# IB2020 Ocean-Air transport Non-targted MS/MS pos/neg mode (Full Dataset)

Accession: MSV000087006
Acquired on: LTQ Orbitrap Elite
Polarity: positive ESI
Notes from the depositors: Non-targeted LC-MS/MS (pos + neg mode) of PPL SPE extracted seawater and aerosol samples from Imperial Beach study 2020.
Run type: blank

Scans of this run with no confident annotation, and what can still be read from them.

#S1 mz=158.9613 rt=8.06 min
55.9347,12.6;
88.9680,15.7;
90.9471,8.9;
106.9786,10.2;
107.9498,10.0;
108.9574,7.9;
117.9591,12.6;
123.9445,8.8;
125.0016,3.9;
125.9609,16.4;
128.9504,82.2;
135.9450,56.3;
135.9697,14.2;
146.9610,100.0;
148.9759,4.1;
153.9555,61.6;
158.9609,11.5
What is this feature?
Likely inorganic or metal-containing ion. Confidence 0.80.

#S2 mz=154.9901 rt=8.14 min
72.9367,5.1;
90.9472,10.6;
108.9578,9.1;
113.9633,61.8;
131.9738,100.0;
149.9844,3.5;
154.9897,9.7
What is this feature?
Likely inorganic or metal-containing ion. Confidence 0.80.

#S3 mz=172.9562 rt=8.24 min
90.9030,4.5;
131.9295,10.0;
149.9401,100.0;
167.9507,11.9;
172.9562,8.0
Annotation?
Likely inorganic or metal-containing ion. Confidence 0.80.

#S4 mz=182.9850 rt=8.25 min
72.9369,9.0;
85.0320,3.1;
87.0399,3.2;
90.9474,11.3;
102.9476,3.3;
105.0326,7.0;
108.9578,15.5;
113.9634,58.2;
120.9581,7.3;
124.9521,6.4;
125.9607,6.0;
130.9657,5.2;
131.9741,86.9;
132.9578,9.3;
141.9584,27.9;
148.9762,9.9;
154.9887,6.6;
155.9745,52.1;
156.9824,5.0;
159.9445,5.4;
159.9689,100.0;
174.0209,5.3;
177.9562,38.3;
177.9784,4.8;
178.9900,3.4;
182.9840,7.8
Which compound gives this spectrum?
Likely inorganic or metal-containing ion. Confidence 0.80.

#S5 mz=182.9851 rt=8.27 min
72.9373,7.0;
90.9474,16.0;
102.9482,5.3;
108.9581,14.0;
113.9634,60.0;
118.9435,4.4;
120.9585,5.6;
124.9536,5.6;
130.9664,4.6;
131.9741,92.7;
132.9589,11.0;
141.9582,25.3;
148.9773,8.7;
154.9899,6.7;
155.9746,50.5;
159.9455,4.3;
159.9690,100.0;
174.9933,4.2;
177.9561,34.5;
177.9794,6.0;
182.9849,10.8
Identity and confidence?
Likely inorganic or metal-containing ion. Confidence 0.80.

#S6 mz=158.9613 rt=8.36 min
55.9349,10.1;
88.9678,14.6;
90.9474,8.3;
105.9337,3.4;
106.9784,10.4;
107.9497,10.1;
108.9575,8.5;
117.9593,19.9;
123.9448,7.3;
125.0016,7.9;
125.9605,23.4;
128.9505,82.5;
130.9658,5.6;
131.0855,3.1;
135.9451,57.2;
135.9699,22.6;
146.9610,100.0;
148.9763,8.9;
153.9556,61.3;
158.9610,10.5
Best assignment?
Likely inorganic or metal-containing ion. Confidence 0.80.

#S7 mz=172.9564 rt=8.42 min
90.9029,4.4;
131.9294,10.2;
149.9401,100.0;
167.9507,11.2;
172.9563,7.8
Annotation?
Likely inorganic or metal-containing ion. Confidence 0.80.

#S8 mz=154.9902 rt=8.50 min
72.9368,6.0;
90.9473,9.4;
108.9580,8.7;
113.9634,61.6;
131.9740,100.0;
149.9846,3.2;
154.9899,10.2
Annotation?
Likely inorganic or metal-containing ion. Confidence 0.80.

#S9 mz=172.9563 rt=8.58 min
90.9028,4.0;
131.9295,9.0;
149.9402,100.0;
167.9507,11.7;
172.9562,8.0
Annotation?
Likely inorganic or metal-containing ion. Confidence 0.80.

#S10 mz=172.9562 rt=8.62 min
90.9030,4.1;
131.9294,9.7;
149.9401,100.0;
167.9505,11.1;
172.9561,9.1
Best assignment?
Likely inorganic or metal-containing ion. Confidence 0.80.

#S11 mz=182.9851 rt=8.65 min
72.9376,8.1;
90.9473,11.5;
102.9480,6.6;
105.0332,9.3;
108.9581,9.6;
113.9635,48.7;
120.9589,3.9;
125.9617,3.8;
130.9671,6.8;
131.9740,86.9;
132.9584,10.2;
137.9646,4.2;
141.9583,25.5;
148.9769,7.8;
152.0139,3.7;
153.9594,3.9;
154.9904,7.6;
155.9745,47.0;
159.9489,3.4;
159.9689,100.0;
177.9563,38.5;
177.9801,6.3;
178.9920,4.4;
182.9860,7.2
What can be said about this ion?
Likely inorganic or metal-containing ion. Confidence 0.80.

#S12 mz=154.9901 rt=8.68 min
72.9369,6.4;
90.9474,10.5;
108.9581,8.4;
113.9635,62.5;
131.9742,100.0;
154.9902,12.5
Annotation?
Likely inorganic or metal-containing ion. Confidence 0.80.

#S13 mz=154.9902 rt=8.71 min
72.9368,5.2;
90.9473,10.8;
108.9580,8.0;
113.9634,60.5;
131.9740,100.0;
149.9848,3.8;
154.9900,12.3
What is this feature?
Likely inorganic or metal-containing ion. Confidence 0.80.

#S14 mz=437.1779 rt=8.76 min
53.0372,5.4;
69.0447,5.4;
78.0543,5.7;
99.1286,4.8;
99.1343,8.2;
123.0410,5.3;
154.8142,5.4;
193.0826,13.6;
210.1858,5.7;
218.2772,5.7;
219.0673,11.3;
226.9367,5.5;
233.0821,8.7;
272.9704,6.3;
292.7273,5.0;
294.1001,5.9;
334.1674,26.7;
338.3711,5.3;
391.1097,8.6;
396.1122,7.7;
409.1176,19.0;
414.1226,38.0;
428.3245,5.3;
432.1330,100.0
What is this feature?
No confident formula. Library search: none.

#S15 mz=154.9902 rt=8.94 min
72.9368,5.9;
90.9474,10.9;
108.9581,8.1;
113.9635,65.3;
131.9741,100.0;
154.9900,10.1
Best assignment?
Likely inorganic or metal-containing ion. Confidence 0.80.

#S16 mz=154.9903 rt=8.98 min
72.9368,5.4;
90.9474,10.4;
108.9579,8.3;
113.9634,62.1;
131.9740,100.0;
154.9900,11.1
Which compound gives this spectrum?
Likely inorganic or metal-containing ion. Confidence 0.80.

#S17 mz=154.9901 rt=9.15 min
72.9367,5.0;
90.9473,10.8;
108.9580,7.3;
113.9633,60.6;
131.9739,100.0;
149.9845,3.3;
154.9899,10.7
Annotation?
Likely inorganic or metal-containing ion. Confidence 0.80.

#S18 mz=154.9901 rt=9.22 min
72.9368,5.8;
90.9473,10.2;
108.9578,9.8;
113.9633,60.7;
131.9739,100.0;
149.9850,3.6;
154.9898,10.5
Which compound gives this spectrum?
Likely inorganic or metal-containing ion. Confidence 0.80.

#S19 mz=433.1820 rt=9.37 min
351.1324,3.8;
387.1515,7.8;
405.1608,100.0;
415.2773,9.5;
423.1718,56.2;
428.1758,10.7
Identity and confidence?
Best ion formula, uncertain: C21H30NaO8+. This scan alone may not settle the call. Some main peaks are unassigned, so the spectrum may be mixed.
